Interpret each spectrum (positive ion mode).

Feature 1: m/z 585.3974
[59.0494:2](C3H7O+) [231.0839:1](C8H16NaO6+) [275.1101:7](C10H20NaO7+) [319.1361:10](C12H24NaO8+) [320.1371:1]
[527.3900:3](C28H56NaO7+) [541.3739:1] [585.3970:100](C30H58NaO9+ precursor)
Assignment: [M+Na]+ of C30H58O9; probably CCCCCCCCCCCCCCCCCC(=O)OCCOCCOCCOCCOCCOCC(=O)O or a near isomer. Retention time: 535 s.
Candidates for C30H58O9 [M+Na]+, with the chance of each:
  CCCCCCCCCCCCCCCCCC(=O)OCCOCCOCCOCCOCCOCC(=O)O: 75%
  not listed: 25%

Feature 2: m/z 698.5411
[89.0597:12](C4H9O2+) [133.0859:8](C6H13O3+) [177.1122:2] [311.2943:100](C20H39O2+) [312.2977:13]
Assignment: [M+NH4]+ of C36H72O11; probably CCCCCCCCCCCCCCCCCC(=O)OCCOCCOCCOCCOCCOCCOCCOCCOCCO or a near isomer. Class: Fatty Acyls. Retention time: 536 s.
Candidates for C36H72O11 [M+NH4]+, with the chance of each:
  CCCCCCCCCCCCCCCCCC(=O)OCCOCCOCCOCCOCCOCCOCCOCCOCCO: 74%
  not listed: 26%

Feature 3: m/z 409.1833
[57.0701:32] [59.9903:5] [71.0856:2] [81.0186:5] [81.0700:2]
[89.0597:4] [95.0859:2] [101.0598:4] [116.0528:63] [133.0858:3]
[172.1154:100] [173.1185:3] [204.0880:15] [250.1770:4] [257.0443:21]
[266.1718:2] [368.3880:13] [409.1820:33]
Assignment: Tentative composition C19H30NaO8+. Another ion of the same compound would help confirm this. Some main peaks are unassigned, so the spectrum may be mixed. Retention time: 537 s.

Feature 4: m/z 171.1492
[55.0545:2] [57.0701:1] [72.0444:28](C3H6NO+) [83.0855:7](C6H11+) [84.0444:8](C4H6NO+)
[89.0709:53](C3H9N2O+) [90.0743:2] [130.0499:16] [130.0864:1] [130.1590:11]
[171.1491:100](C9H19N2O+ precursor)
Assignment: C9H19N2O+; most likely C9H18N2O as [M+H]+. No structure assigned. Retention time: 538 s.
Candidates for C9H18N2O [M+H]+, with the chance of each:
  3-Cyclohexyl-1,1-dimethylurea, CN(C)C(=O)NC1CCCCC1: 24%
  not listed: 76%

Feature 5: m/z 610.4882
[89.0597:7] [133.0859:5] [283.2628:12](C18H35O2+) [311.2942:100](C20H39O2+) [312.2977:11]
Assignment: Tentatively CCCCCCCCCCCCCCCCCC(=O)OCCOCCOCCOCCOCCOCCOCCO or a related isomer (C32H64O9, [M+NH4]+). Class: Fatty Acyls. Retention time: 540 s.
Candidates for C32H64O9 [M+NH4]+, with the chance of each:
  CCCCCCCCCCCCCCCCCC(=O)OCCOCCOCCOCCOCCOCCOCCO: 57%
  not listed: 43%

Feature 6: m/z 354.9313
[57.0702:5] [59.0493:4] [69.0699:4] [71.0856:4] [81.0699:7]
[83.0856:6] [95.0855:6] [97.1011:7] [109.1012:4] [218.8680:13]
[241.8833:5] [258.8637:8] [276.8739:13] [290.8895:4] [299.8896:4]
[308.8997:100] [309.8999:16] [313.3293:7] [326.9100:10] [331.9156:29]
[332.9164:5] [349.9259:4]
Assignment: Likely inorganic or metal-containing ion. Retention time: 541 s.

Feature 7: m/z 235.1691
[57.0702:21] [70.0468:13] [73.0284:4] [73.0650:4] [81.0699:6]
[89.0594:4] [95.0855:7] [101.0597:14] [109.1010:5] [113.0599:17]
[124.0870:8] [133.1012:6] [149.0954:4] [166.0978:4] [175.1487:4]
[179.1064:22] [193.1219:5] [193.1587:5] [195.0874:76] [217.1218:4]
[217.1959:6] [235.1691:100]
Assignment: Composition C15H23O2+; not identified further. Retention time: 541 s.

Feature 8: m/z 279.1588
[57.0702:18](C4H9+) [59.0495:2] [67.0543:2] [69.0700:2] [71.0856:5](C5H11+)
[81.0699:6](C6H9+) [87.0440:2] [90.9767:3] [95.0856:7](C7H11+) [121.1013:2]
[149.0234:100](C8H5O3+) [150.0268:5] [167.0338:5](C8H7O4+) [190.0505:2] [219.0566:7]
[233.1315:5] [234.1456:7] [279.1603:3](C16H23O4+ precursor)
Assignment: Tentatively Dibutyl phthalate, CCCCOC(=O)c1ccccc1C(=O)OCCCC or a related isomer (C16H22O4, [M+H]+). Class: Benzene and substituted derivatives. Retention time: 541 s.
Candidates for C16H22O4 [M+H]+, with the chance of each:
  Dibutyl phthalate, CCCCOC(=O)c1ccccc1C(=O)OCCCC: 64%
  Diisobutyl phthalate, CC(C)COC(=O)c1ccccc1C(=O)OCC(C)C: 8%
  not listed: 28%

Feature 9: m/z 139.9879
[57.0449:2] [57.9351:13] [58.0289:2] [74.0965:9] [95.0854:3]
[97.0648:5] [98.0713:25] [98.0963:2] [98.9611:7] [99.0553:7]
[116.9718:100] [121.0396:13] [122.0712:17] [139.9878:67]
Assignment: Likely inorganic or metal-containing ion. A better scan would help confirm this. Retention time: 542 s.

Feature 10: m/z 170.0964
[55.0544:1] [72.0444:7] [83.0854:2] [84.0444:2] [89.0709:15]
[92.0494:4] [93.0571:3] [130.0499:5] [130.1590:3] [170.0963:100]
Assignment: Composition C12H12N+; not identified further. Retention time: 542 s.

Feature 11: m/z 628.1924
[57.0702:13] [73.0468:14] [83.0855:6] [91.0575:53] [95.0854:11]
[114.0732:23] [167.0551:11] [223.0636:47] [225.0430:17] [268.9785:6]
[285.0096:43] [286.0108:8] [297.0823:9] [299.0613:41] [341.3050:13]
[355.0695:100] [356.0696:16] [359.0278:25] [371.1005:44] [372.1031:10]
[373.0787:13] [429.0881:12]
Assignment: Likely siloxane background ion. Retention time: 544 s.

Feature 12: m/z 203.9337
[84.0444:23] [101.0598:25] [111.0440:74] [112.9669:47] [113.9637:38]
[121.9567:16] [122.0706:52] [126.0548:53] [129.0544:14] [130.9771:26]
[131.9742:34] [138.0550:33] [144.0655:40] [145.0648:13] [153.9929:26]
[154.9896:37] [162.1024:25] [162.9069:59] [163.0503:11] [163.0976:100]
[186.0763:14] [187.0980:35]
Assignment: No confident match or formula. Retention time: 546 s.

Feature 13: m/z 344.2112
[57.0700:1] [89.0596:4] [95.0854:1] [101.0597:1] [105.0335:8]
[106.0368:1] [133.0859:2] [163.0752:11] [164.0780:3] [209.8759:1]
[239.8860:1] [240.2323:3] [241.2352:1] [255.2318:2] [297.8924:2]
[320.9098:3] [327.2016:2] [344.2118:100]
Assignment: By mass alone: 133.0859 C6H13O3+, 95.0854 C7H11+, 89.0596 C4H9O2+, 57.0700 C4H9+. Commonly read as 133.0859 (polyethylene glycol unit), 89.0596 (polyethylene glycol unit), though other structures fit. Retention time: 548 s.

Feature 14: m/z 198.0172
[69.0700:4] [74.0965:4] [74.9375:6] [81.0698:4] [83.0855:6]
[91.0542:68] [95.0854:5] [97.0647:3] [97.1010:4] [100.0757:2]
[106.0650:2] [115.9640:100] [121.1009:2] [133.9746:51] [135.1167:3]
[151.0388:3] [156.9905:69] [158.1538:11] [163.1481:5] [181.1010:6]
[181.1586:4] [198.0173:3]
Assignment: No confident match or formula. Retention time: 549 s.

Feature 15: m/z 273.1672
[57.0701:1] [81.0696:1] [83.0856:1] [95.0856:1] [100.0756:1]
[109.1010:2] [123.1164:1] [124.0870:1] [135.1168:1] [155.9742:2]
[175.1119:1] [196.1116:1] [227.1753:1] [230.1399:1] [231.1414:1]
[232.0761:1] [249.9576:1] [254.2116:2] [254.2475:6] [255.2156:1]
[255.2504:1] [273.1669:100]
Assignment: By mass alone: 135.1168 C10H15+, 124.0870 C6H10N3+, 123.1164 C9H15+, 109.1010 C8H13+, 100.0756 C5H10NO+, 95.0856 C7H11+, 83.0856 C6H11+, 81.0696 C6H9+, 57.0701 C4H9+. Retention time: 549 s.

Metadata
Acquired on: Q Exactive
Sample metadata: method: C18 positive ESI Q Exactive Plus; run type: blank
Data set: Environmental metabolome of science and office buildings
Tags: built environment
